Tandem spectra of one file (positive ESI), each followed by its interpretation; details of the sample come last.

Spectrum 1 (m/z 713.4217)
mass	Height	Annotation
53.065	3
63.981	3
81.070	8	C6H9+
84.081	25	C5H10N+
105.060	3
115.039	5	C5H7O3+
123.117	30	C9H15+
145.101	3
146.194	3
159.065	10	C7H11O4+
166.159	12	C11H20N+
196.826	3
202.107	6	C9H16NO4+
216.123	100	C10H18NO4+
217.126	12
242.138	3
285.181	11	C14H25N2O4+
298.201	27	C16H28NO4+
299.204	4
341.808	3
407.997	4
499.300	5
529.608	3
What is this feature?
Best ion formula, uncertain: C36H61N2O12+. RT = 28.1 min

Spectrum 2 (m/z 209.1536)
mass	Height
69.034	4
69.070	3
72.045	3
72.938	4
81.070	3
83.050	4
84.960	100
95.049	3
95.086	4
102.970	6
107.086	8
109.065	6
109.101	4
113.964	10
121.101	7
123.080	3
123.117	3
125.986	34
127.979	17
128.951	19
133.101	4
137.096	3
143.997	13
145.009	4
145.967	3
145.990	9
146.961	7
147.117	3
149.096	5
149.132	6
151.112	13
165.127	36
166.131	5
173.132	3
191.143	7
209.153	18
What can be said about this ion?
Best ion formula, uncertain: C13H21O2+. Much of the strong signal is not assigned to this ion. RT = 28.1 min

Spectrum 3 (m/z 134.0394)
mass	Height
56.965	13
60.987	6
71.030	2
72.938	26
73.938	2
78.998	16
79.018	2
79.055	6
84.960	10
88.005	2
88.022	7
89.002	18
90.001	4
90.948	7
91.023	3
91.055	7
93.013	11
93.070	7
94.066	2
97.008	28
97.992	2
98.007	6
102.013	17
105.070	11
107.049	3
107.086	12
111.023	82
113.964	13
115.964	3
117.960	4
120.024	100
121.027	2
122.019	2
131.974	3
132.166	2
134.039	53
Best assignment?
Mass differences fit CH4O to 102.013. No formula scored well. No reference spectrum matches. RT = 28.1 min

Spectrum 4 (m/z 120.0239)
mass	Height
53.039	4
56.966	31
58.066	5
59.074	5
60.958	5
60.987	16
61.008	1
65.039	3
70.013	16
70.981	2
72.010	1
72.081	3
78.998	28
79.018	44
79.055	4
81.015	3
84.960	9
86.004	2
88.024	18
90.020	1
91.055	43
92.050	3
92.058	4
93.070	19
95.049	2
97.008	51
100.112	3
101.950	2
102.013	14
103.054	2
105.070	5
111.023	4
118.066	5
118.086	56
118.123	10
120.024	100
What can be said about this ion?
Mass differences fit H2O to 102.013. No formula scored well. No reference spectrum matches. RT = 28.1 min

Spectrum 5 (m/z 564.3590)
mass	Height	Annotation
73.029	2
73.065	2
87.044	13	C4H7O2+
89.060	100	C4H9O2+
90.063	3
97.029	3
123.032	2
131.070	4	C6H11O3+
133.086	47	C6H13O3+
134.089	3
159.088	3
177.112	7	C8H17O4+
229.039	2
316.954	3
343.013	3
359.007	4
361.021	7
373.020	3
377.017	32
378.020	3
391.032	11
395.027	5
Which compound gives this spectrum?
Best ion formula, uncertain: C24H54NO13+. This spectrum alone may not be enough to confirm it. RT = 28.1 min.
Candidates for C24H50O13 [M+NH4]+, with the chance of each: dodecaethylene glycol, OCCOCCOCCOCCOCCOCCOCCOCCOCCOCCOCCOCCO, p=41%; not listed, p=59%

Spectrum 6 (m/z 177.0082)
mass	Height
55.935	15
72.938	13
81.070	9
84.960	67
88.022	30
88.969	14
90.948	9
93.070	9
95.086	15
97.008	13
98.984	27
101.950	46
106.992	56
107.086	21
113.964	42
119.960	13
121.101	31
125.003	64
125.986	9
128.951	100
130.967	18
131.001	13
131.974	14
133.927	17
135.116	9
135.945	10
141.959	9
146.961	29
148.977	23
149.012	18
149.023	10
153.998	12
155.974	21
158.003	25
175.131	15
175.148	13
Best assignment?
Reads as inorganic or metal-containing ion. RT = 28.2 min

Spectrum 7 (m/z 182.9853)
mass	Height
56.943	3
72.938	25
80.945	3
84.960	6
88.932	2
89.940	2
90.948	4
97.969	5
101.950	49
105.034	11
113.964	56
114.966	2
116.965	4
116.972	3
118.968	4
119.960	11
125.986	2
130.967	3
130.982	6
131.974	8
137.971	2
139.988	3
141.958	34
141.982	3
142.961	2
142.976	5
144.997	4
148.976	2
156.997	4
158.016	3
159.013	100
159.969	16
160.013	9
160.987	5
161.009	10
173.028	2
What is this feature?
Reads as inorganic or metal-containing ion. RT = 28.2 min

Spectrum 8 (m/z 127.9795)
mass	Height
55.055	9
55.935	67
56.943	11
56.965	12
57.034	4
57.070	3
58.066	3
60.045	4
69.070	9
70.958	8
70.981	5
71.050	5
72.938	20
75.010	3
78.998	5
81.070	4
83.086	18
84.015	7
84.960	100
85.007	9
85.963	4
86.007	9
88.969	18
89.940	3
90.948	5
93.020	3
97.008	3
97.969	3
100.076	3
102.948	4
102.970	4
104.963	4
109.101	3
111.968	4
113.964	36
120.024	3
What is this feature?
Reads as inorganic or metal-containing ion. RT = 28.2 min

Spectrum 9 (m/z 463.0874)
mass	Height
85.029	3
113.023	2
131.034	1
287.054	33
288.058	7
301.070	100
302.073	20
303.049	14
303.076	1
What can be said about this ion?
No formula scored well. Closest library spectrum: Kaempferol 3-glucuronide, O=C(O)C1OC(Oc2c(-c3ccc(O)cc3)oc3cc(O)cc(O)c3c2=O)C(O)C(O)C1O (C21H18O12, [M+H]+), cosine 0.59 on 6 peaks; too weak to name it. RT = 28.3 min

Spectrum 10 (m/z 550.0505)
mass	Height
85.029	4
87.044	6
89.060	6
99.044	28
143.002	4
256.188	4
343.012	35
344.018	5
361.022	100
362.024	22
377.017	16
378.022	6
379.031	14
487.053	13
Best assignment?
Low-mass fragments fit 99.044 C5H7O2+, 89.060 C4H9O2+, 87.044 C4H7O2+. Ranked ion formulas (unconfirmed): C24H18NNaO11P+ 0.18. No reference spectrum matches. RT = 28.3 min

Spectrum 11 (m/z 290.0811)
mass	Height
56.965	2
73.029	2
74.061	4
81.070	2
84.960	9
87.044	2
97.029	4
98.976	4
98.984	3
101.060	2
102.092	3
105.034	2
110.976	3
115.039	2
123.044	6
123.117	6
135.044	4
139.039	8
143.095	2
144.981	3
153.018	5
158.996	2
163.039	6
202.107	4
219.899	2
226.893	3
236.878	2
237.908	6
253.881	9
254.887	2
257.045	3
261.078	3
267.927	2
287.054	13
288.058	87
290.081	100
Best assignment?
Low-mass fragments fit 139.039 C7H7O3+, 123.044 C7H7O2+, 74.061 C3H8NO+. No formula scored well. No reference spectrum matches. RT = 28.3 min

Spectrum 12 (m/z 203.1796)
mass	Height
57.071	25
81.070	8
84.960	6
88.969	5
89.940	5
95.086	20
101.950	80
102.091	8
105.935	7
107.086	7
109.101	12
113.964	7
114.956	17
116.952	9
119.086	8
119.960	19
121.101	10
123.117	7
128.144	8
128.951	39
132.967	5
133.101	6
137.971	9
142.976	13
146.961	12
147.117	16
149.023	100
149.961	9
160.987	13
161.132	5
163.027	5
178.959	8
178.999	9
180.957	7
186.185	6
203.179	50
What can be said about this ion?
Best ion formula, uncertain: C15H23+. Much of the strong signal is not assigned to this ion. RT = 28.3 min

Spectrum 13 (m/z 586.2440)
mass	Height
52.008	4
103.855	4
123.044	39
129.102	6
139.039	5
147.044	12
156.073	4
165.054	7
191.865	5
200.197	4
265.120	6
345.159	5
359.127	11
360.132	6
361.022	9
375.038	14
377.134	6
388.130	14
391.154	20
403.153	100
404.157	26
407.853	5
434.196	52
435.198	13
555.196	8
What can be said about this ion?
Ion C34H36NO8+, likely [M+H]+ of C34H35NO8; structure open. RT = 28.3 min

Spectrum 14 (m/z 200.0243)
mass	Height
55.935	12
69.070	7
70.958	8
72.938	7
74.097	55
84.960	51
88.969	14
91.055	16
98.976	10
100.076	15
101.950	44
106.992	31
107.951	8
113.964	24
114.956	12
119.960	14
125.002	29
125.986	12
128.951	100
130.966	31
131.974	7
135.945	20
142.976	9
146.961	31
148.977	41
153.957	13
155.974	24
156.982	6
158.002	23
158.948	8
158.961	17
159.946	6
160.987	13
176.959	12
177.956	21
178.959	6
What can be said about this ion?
Reads as inorganic or metal-containing ion. RT = 28.4 min

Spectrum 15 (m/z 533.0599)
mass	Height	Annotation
70.066	3
73.029	4
84.081	3
85.029	3
86.097	5
87.044	4	C4H7O2+
89.060	5	C4H9O2+
99.044	5	C5H7O2+
100.913	3
127.093	3
191.142	5
209.153	7
278.796	3
312.863	3
317.064	3
325.001	6	C13H9O8S+
343.012	29	C13H11O9S+
344.015	5
361.022	100	C13H13O10S+
361.067	6
362.025	20
369.057	3
374.660	4
374.978	6
379.031	16	C16H11O11+
388.994	6
401.965	5
402.973	6
406.000	5
469.031	3
487.050	9
Which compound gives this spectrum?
Best ion formula, uncertain: C20H21O15S+. RT = 28.4 min

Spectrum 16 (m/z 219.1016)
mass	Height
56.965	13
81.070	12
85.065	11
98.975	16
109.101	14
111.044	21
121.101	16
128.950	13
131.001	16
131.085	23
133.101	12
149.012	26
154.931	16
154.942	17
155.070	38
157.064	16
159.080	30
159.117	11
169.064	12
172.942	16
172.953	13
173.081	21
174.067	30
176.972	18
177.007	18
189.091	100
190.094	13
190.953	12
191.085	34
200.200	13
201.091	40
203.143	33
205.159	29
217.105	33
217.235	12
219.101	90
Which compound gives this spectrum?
The ion is C13H15O3+. RT = 28.4 min

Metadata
Sample origin: Nelumbo nucifera
Instrument: Q Exactive
Study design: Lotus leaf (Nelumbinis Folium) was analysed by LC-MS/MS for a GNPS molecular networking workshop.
Method: Q Exactive
Material: leaf
Data set: Workshop molecular network
MassIVE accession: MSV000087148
